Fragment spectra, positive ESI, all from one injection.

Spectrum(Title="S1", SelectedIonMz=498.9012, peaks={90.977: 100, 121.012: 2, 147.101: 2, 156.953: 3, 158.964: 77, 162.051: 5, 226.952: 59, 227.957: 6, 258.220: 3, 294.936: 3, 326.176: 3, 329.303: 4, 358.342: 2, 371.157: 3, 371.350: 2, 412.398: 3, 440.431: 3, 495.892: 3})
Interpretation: Likely salt cluster ion: C7H3O10F6Na6+. Confidence 0.96. It comes off at 21.9 min.

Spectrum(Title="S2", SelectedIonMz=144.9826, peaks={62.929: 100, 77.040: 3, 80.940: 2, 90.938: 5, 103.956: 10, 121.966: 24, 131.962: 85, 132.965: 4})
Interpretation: Likely inorganic or metal-containing ion. Confidence 0.80. It comes off at 21.9 min.

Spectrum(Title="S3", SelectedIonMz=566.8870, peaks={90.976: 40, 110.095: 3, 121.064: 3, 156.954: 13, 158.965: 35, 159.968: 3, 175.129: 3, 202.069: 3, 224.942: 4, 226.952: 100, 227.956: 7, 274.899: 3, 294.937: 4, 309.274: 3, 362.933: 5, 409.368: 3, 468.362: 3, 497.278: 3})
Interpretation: Likely inorganic or metal-containing ion. Confidence 0.80. It comes off at 21.8 min.

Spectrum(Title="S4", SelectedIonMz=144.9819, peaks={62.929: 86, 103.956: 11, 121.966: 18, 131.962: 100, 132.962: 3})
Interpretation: Likely inorganic or metal-containing ion. Confidence 0.80. It comes off at 21.8 min.

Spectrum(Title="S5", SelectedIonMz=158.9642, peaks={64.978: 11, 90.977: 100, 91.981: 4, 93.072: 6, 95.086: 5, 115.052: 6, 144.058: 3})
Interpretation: Likely inorganic or metal-containing ion. A better scan would help confirm this. Confidence 0.78. It comes off at 21.9 min.

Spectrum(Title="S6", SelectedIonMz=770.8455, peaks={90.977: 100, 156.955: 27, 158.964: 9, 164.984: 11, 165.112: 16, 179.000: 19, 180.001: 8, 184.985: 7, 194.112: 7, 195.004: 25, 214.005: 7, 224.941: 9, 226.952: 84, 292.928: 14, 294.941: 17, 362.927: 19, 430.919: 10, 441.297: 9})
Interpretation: Likely salt cluster ion: C8H15O23P2Na10+. A better scan would help confirm this. Confidence 0.72. It comes off at 21.9 min.

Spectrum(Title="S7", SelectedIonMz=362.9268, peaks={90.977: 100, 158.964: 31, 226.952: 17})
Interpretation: Likely inorganic or metal-containing ion. Confidence 0.80. It comes off at 21.9 min.

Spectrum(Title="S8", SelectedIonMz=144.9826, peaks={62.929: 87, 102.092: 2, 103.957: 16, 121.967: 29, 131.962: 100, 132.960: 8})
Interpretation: Likely inorganic or metal-containing ion. Confidence 0.80. It comes off at 21.9 min.

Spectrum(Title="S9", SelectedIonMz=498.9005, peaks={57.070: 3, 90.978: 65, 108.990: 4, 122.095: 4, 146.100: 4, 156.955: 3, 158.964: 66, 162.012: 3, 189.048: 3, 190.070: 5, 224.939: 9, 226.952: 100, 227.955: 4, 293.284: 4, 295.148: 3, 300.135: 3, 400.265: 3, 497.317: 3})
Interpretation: Likely salt cluster ion: C7H3O10F6Na6+. Confidence 0.96. It comes off at 21.9 min.

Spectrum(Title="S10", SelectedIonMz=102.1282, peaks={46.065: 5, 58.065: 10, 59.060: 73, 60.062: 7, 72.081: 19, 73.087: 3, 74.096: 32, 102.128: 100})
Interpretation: The ion is C6H16N+. It comes off at 21.9 min.

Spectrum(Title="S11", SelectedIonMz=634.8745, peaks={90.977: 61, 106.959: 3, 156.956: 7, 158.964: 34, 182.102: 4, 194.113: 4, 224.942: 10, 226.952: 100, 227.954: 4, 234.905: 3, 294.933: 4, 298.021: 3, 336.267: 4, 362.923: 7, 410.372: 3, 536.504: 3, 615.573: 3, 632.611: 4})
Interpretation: Likely inorganic or metal-containing ion. Confidence 0.80. It comes off at 21.8 min.

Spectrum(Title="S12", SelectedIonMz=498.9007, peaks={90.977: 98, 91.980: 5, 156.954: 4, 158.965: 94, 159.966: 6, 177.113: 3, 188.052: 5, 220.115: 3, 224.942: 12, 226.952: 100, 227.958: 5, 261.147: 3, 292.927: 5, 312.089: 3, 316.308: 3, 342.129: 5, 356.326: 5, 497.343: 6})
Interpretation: Likely salt cluster ion: C7H3O10F6Na6+. Confidence 0.96. It comes off at 21.9 min.

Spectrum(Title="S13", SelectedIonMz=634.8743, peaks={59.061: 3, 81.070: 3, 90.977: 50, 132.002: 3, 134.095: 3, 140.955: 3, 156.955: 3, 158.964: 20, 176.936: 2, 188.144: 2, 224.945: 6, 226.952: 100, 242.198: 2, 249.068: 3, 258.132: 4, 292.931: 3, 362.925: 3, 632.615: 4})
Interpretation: Likely inorganic or metal-containing ion. Confidence 0.80. It comes off at 21.8 min.

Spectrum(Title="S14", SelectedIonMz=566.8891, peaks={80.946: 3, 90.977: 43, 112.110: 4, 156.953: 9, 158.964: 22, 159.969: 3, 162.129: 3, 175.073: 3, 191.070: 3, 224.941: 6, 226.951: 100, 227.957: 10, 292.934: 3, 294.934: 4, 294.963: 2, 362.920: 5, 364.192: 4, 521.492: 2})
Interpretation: Likely inorganic or metal-containing ion. Confidence 0.80. It comes off at 21.8 min.

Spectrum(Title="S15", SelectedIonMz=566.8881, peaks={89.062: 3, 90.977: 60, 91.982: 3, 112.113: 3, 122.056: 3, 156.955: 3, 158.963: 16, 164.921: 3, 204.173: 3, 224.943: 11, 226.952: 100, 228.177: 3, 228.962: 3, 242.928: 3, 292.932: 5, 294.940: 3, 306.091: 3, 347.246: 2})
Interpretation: Likely inorganic or metal-containing ion. Confidence 0.80. It comes off at 21.8 min.

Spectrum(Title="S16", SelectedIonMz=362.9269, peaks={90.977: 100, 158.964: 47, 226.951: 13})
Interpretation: Likely salt cluster ion: C5H5O10Na6+. Confidence 0.94. It comes off at 21.9 min.

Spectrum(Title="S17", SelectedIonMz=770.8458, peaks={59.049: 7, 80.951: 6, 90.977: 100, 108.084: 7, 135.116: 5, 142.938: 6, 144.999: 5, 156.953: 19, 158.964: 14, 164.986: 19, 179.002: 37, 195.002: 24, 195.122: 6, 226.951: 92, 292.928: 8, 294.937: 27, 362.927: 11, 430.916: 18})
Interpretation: Likely salt cluster ion: C8H15O23P2Na10+. Confidence 0.56. It comes off at 21.9 min.

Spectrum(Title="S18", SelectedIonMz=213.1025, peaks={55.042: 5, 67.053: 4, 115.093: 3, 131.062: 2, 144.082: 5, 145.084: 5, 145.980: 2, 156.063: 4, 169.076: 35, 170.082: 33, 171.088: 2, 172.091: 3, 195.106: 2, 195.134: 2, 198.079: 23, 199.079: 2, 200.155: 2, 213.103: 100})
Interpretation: [M+H]+ of C13H12N2O; a weak lead is Harmine, COc1ccc2c(c1)[nH]c1c(C)nccc12 or something close to it. A better scan would help confirm this. Confidence 0.51. It comes off at 21.9 min.
Peaks: 144.082 C10H10N+ (loss of C3H3NO) | 169.076 C11H9N2+ (loss of C2H4O) | 198.079 C12H10N2O+• | 213.103 C13H13N2O+ (precursor)
Chance of each structure for C13H12N2O [M+H]+: 0.31 Harmine, COc1ccc2c(c1)[nH]c1c(C)nccc12 | 0.14 6-Methoxyharman, COc1ccc2[nH]c3c(C)nccc3c2c1 | 0.06 7-methoxy-1-methyl-2H-pyrido[3,4-b]indole, COc1ccc2c3cc[nH]c(C)c-3nc2c1 | 0.49 something else

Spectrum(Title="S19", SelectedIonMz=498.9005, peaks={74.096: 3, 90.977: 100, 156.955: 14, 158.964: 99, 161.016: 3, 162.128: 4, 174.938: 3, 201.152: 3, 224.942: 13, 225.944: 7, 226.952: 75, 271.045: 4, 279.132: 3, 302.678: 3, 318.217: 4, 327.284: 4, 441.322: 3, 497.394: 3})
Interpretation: Likely salt cluster ion: C7H3O10F6Na6+. Confidence 0.96. It comes off at 21.9 min.

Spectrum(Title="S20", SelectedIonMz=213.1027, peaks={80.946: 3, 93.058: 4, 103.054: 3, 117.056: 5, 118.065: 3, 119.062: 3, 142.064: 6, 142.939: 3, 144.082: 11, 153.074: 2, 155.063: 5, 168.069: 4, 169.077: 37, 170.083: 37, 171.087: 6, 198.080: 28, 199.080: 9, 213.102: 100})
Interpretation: [M+H]+ of C13H12N2O, probably Harmine, COc1ccc2c(c1)[nH]c1c(C)nccc12. Likely class: Harmala alkaloids. Confidence 0.86. It comes off at 21.9 min.
Peaks: 103.054 C8H7+ | 118.065 C8H8N+ (loss of C5H5NO) | 168.069 C11H8N2+• | 169.077 C11H9N2+ (loss of C2H4O) | 170.083 C11H10N2+• | 198.080 C12H10N2O+• | 213.102 C13H13N2O+ (precursor)
Chance of each structure for C13H12N2O [M+H]+: 0.86 Harmine, COc1ccc2c(c1)[nH]c1c(C)nccc12 | 0.14 something else

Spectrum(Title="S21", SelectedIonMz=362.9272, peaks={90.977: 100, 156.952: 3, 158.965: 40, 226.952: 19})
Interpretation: Likely inorganic or metal-containing ion. Confidence 0.80. It comes off at 21.9 min.

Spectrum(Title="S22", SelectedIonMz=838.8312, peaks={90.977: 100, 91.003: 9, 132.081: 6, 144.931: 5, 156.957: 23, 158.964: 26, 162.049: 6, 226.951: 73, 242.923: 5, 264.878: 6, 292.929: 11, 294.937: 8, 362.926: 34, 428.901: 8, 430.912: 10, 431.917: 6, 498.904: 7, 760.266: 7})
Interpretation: Small ions: 132.081 C9H10N+. Formula: undetermined. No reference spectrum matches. It comes off at 21.8 min.

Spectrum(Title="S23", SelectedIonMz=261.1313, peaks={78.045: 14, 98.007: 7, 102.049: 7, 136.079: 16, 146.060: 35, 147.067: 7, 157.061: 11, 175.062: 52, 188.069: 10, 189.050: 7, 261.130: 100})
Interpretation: Formula: undetermined. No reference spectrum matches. It comes off at 21.8 min.

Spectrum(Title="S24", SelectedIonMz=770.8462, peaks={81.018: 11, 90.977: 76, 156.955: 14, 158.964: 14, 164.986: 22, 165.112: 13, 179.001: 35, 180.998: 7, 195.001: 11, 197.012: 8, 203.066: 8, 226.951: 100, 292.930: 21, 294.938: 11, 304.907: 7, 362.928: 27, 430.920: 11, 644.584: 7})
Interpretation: Likely salt cluster ion: C8H15O23P2Na10+. Confidence 0.56. It comes off at 21.9 min.

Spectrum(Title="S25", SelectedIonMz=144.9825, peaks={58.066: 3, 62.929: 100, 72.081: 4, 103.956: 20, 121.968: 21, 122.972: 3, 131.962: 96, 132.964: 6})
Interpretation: Likely inorganic or metal-containing ion. Confidence 0.80. It comes off at 21.9 min.

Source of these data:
Organism or sample type: Pseudomonas aeruginosa
Mass spectrometer: timsTOF Pro
Extract: methanol
Medium: LB medium
Method: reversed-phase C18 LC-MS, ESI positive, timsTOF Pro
Strain: isolate CH2682
Material: bacterial cell pellet
Time: grown to OD600 about 2
Study: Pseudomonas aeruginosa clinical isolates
Keywords: Pseudomonas aeruginosa
